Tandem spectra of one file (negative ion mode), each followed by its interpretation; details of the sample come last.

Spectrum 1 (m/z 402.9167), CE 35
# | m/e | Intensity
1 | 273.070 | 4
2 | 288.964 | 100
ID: Reads as inorganic or metal-containing ion. This scan alone may not settle the call. Eluted at 10.1 min.

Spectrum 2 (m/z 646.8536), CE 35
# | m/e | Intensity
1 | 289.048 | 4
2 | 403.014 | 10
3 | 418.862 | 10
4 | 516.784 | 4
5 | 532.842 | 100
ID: Reads as inorganic or metal-containing ion. This scan alone may not settle the call. Eluted at 10.2 min.

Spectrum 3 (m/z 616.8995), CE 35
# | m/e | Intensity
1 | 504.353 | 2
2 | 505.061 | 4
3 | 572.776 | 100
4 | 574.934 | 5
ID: Reads as inorganic or metal-containing ion. Eluted at 10.2 min.

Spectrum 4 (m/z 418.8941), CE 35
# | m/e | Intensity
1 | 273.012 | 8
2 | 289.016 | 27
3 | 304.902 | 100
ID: Reads as inorganic or metal-containing ion. Eluted at 10.3 min.

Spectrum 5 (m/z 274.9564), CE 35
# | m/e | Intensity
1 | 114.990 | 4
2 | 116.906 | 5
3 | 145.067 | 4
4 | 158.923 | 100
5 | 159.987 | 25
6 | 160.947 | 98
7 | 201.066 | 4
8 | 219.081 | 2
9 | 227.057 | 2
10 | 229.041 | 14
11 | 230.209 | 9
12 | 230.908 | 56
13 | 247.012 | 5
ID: Reads as inorganic or metal-containing ion. Eluted at 10.3 min.

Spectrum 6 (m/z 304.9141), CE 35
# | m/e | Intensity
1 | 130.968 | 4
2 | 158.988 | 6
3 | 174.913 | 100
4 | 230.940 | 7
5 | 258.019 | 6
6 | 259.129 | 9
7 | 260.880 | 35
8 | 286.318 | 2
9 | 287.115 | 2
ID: Reads as inorganic or metal-containing ion. Eluted at 10.4 min.

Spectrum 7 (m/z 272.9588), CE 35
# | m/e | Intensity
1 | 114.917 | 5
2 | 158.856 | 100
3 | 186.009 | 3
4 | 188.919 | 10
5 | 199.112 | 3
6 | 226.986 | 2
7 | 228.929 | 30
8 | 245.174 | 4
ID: Reads as inorganic or metal-containing ion. Eluted at 10.5 min.

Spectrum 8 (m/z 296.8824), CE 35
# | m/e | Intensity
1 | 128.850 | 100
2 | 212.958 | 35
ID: Reads as inorganic or metal-containing ion. This scan alone may not settle the call. Eluted at 10.6 min.

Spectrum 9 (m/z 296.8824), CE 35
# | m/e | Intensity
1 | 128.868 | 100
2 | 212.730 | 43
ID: Reads as inorganic or metal-containing ion. This scan alone may not settle the call. Eluted at 10.6 min.

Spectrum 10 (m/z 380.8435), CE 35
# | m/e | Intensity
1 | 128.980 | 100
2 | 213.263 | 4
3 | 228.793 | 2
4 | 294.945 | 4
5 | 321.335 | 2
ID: Reads as inorganic or metal-containing ion. Eluted at 10.7 min.

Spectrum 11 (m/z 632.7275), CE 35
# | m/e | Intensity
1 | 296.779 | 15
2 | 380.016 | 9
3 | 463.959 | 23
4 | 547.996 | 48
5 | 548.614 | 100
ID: Reads as inorganic or metal-containing ion. Eluted at 10.7 min.

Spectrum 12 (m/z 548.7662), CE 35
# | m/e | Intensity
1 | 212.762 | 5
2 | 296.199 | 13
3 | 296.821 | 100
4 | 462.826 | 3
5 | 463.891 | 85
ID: Reads as inorganic or metal-containing ion. Eluted at 10.7 min.

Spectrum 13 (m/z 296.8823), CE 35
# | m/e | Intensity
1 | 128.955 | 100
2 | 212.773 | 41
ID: Reads as inorganic or metal-containing ion. Eluted at 10.7 min.

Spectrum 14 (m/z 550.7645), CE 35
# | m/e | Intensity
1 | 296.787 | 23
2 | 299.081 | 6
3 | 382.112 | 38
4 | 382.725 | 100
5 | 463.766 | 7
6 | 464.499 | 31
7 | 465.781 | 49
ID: Reads as inorganic or metal-containing ion. Eluted at 10.9 min.

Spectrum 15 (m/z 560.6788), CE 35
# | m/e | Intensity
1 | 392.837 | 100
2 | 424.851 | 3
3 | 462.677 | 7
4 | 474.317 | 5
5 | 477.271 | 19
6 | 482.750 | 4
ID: Reads as inorganic or metal-containing ion. Eluted at 11.0 min.

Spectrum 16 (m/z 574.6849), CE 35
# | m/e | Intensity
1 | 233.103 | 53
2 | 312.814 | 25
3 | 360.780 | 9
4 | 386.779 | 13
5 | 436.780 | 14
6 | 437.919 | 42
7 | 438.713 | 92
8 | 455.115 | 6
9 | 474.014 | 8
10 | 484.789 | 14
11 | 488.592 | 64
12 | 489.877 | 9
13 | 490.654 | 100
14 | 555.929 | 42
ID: Reads as inorganic or metal-containing ion. Eluted at 11.0 min.

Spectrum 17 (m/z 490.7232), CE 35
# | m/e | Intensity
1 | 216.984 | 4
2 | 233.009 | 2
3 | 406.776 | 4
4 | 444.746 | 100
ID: Reads as inorganic or metal-containing ion. Eluted at 11.0 min.

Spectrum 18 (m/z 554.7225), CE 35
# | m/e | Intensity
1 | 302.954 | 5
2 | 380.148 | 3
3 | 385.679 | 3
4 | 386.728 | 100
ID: Reads as inorganic or metal-containing ion. Eluted at 11.1 min.

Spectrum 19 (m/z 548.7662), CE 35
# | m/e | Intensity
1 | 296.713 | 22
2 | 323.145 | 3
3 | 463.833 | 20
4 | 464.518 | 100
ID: Reads as inorganic or metal-containing ion. Eluted at 11.2 min.

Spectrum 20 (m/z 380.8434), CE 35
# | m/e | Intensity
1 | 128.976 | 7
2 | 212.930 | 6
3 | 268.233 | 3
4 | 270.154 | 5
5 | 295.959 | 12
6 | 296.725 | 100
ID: Reads as inorganic or metal-containing ion. This scan alone may not settle the call. Eluted at 11.2 min.

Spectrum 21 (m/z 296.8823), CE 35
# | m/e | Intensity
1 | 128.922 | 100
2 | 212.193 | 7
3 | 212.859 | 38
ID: Reads as inorganic or metal-containing ion. This scan alone may not settle the call. Eluted at 11.2 min.

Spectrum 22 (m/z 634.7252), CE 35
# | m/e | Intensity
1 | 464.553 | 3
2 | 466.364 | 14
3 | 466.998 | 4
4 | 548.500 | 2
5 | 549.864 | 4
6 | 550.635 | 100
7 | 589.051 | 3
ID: Reads as inorganic or metal-containing ion. Eluted at 11.3 min.

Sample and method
Listed for the study as a whole: Petroselinum crispum, blank sample
Instrument: LTQ-FT (Thermo Fisher Scientific)
This injection: tissue: shoot; treatment: greenhouse grown; organism: Petroselinum crispum; cultivar: Paramount
Project: LC-MS analysis of parsley
Accession: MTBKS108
